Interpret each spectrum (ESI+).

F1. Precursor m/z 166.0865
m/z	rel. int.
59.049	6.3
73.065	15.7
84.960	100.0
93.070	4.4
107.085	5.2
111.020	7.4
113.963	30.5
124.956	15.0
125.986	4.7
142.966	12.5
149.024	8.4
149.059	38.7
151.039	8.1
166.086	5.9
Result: Best ion formula, uncertain: C9H12NO2+. Much of the strong signal is not assigned to this ion. Retention 6.8 min.

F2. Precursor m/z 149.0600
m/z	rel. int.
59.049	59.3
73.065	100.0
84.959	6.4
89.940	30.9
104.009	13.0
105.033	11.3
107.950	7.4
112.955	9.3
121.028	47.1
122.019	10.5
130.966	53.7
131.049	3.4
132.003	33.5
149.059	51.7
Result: Ion formula C9H9O2+; adduct and structure open. Retention 6.8 min.

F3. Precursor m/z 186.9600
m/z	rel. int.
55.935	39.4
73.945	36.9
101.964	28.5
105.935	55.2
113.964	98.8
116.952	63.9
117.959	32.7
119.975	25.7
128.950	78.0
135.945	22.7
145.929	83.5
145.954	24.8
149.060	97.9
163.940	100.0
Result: Likely inorganic or metal-containing ion. Confidence 0.80. Retention 6.8 min.

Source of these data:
Organisms in the study include: Bacteria, Fungi
Acquired on: Q Exactive Plus
Sample: material: wood shavings extract; extract: 50% methanol soak; method: reverse phase LC-MS/MS, Q Exactive Plus
Title: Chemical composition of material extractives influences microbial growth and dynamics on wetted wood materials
Keywords: metabolomics, built environment, wood
